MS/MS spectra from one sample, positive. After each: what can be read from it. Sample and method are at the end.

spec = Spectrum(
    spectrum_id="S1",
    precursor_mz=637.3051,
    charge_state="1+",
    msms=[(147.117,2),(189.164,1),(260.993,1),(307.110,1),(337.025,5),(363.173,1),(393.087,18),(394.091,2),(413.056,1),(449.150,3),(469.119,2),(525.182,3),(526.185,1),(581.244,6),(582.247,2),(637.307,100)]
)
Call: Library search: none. No formula scored well. Mass differences fit C4H8 to 581.244. Low-mass fragments fit 147.117 C11H15+. RT 572 s.

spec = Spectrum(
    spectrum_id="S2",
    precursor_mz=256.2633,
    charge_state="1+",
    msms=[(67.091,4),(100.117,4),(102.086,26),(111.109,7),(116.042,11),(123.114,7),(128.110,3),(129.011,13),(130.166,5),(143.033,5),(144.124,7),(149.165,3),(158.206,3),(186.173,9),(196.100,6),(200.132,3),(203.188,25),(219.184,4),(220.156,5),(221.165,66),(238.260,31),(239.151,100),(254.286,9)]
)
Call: Tentative composition C16H34NO+. This scan alone may not settle the call. RT 576 s.

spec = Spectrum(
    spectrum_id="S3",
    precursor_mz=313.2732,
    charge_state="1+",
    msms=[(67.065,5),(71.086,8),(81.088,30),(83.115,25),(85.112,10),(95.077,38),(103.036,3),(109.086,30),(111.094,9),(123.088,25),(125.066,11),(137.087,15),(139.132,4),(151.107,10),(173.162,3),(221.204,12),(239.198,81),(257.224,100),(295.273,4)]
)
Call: Tentative composition C19H37O3+. This scan alone may not settle the call. Much of the strong signal is not assigned to this ion. RT 578 s.

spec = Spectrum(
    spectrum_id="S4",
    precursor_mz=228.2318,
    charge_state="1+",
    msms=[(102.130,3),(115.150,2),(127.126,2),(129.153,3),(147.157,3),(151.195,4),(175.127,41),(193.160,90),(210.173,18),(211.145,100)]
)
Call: Composition C14H30NO+; not identified further. This scan alone may not settle the call. Much of the strong signal is not assigned to this ion. RT 581 s.

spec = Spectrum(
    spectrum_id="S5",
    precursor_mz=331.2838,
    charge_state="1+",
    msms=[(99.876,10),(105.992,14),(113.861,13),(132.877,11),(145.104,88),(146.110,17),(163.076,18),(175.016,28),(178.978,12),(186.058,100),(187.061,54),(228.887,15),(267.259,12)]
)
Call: Tentative composition C19H39O4+. This scan alone may not settle the call. RT 582 s.

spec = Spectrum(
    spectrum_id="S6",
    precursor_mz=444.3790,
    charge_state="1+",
    msms=[(128.013,6),(132.077,82,"C4H10N3O2+"),(167.818,5),(190.002,5),(206.797,5),(218.987,6),(221.012,5),(342.275,100,"C18H36N3O3+"),(347.129,5),(391.009,6)]
)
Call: Tentative composition C24H50N3O4+. This scan alone may not settle the call. RT 586 s.

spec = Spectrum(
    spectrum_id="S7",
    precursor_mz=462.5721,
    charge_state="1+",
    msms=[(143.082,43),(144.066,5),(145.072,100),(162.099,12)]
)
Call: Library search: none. No formula scored well. Low-mass fragments fit 144.066 C6H10NO3+, 143.082 C6H11N2O2+. RT 588 s.

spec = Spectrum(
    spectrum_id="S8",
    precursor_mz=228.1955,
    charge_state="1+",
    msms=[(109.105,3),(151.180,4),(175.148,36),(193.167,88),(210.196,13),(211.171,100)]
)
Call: Tentative composition C13H26NO2+. RT 590 s.

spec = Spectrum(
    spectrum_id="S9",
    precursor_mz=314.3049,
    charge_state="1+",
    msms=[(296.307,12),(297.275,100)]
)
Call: Composition C19H40NO2+; not identified further. RT 592 s.

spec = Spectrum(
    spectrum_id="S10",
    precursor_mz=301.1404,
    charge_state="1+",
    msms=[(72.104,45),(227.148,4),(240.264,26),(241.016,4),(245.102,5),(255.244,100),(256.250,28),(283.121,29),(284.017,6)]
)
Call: Tentative composition C16H22NaO4+. RT 594 s.

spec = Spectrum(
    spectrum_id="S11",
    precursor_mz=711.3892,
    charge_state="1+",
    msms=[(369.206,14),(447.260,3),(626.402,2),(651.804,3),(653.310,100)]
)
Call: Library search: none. No formula scored well. RT 598 s.

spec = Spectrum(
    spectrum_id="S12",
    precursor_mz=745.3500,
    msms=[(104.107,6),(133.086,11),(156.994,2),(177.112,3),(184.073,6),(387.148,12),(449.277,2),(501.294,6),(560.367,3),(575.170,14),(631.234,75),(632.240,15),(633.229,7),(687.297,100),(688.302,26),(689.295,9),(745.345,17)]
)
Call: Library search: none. No formula scored well. Low-mass fragments fit 133.086 C6H13O3+, 104.107 C5H14NO+. RT 598 s.

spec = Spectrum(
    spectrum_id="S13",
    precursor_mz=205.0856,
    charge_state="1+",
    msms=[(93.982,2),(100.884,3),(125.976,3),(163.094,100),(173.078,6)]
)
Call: Tentative composition C12H13O3+. Much of the strong signal is not assigned to this ion. RT 605 s.

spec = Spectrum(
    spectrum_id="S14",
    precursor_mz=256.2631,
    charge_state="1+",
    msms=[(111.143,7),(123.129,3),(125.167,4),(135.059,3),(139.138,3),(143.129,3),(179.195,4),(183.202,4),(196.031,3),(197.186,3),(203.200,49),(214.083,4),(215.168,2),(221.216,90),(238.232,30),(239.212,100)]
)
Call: Tentative composition C16H34NO+. RT 607 s.

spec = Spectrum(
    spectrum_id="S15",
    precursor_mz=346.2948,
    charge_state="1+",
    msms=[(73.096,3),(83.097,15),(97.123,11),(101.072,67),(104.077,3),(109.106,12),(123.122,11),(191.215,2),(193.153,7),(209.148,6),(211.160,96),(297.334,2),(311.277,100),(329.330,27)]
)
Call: Tentative composition C19H40NO4+. This scan alone may not settle the call. Much of the strong signal is not assigned to this ion. RT 612 s.

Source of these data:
Mass spectrometer: LTQ Velos ETD
Sample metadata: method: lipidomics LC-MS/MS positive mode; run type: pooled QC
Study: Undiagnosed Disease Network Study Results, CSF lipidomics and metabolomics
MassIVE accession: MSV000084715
